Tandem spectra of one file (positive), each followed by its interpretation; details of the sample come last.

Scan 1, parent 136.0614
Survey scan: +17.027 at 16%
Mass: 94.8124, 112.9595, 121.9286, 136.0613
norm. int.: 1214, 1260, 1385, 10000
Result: The ion is C5H6N5+. This scan alone may not settle the call. tR 13.7 min. Energy setting: 50.

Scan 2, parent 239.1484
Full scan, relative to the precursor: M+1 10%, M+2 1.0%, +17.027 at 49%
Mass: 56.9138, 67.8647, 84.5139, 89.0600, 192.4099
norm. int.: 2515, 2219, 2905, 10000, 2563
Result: The ion is C10H23O6+. This scan alone may not settle the call. Some main peaks are unassigned, so the spectrum may be mixed. tR 13.7 min. Energy setting: 50.

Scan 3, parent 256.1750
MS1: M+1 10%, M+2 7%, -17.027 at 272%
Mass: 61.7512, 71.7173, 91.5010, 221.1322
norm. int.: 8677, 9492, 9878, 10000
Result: The ion is C10H26NO6+. This ion alone may not settle the call. Some main peaks are unassigned, so the spectrum may be mixed. tR 13.7 min. Energy setting: 50.

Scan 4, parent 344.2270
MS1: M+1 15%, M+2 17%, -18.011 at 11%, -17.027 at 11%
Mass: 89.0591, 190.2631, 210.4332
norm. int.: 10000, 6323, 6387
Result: Best ion formula, uncertain: C14H34NO8+. This scan alone may not settle the call. Some main peaks are unassigned, so the spectrum may be mixed. tR 13.7 min. Energy setting: 50.

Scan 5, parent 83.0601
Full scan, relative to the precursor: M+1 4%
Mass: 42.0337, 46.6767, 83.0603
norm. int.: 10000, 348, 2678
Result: The ion is C4H7N2+. This scan alone may not settle the call. tR 13.7 min. Energy setting: 50.
Fragment ions: 42.0337 C2H4N+; 83.0603 C4H7N2+ precursor

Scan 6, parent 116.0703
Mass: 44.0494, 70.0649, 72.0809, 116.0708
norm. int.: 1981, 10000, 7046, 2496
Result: Likely formula C5H9NO2 ([M+H]+, ion C5H10NO2+). The spectrum may be mixed. tR 13.7 min. Energy setting: 50.
Fragment ions: 44.0494 C2H6N+; 70.0649 C4H8N+; 72.0809 C4H10N+; 116.0708 C5H10NO2+ precursor

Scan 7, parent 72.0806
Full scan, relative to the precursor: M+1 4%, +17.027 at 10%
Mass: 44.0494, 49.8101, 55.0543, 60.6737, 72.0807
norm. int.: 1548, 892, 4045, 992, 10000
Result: Likely formula C4H9N ([M+H]+, ion C4H10N+). tR 13.7 min. Energy setting: 50.
Chance of each structure: Pyrrolidine, C1CCNC1 as [M+H]+, p=22%; 1-aminobutan-2-ol, CCC(O)CN as [M+H-H2O]+, p=3%; not listed, p=75%
Fragment ions: 44.0494 C2H6N+; 55.0543 C4H7+; 72.0807 C4H10N+ precursor

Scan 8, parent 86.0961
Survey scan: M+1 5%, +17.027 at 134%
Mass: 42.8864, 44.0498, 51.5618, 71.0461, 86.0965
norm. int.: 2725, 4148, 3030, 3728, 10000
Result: The ion is C5H12N+. tR 13.7 min. Energy setting: 50.

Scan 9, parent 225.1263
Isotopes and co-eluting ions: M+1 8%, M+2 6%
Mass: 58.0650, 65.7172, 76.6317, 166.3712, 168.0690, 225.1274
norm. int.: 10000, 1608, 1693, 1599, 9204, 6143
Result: The ion is C8H21N2O3S+. tR 13.7 min. Energy setting: 50.
Chance of each structure for C8H21N2O3S [M]+: 3-aminopropyl-dimethyl-(3-sulfopropyl)azanium, C[N+](C)(CCCN)CCCS(=O)(=O)O, p=30%; not listed, p=70%
Fragment ions: 58.0650 C3H8N+; 168.0690 C5H14NO3S+; 225.1274 C8H21N2O3S+ precursor

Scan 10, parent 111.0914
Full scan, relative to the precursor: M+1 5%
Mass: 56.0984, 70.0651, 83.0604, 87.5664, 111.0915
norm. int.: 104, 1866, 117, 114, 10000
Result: The ion is C6H11N2+. tR 13.7 min. Energy setting: 50.
Fragment ions: 70.0651 C4H8N+; 83.0604 C4H7N2+; 111.0915 C6H11N2+ precursor

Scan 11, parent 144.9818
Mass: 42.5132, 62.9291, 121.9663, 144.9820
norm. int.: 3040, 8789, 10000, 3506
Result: Reads as inorganic or metal-containing ion. The spectrum may be mixed. tR 13.7 min. Energy setting: 50.

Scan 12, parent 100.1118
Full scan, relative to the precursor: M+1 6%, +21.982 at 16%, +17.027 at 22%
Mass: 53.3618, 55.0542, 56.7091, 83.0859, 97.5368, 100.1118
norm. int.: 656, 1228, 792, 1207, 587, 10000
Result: The ion is C6H14N+. tR 13.7 min. Energy setting: 50.
Fragment ions: 55.0542 C4H7+; 83.0859 C6H11+; 100.1118 C6H14N+ precursor

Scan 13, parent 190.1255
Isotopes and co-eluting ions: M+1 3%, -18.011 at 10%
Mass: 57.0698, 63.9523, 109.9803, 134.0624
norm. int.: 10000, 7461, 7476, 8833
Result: Best ion formula, uncertain: C9H20NOS+. tR 13.7 min. Energy setting: 50.
Fragment ions: 57.0698 C4H9+; 134.0624 C5H12NOS+

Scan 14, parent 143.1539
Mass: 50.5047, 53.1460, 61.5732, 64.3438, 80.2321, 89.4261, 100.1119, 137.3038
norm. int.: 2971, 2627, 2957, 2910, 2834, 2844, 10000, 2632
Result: The ion is C8H19N2+. This scan alone may not settle the call. Some main peaks are unassigned, so the spectrum may be mixed. tR 13.7 min. Energy setting: 50.

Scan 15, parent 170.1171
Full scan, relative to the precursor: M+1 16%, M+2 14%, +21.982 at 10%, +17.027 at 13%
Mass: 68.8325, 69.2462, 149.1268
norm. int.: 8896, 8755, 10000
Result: Best ion formula, uncertain: C9H16NO2+. This scan alone may not settle the call. Some main peaks are unassigned, so the spectrum may be mixed. tR 13.7 min. Energy setting: 50.

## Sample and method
MS platform: Thermo Orbitrap Exploris 240
Run type: blank
Title: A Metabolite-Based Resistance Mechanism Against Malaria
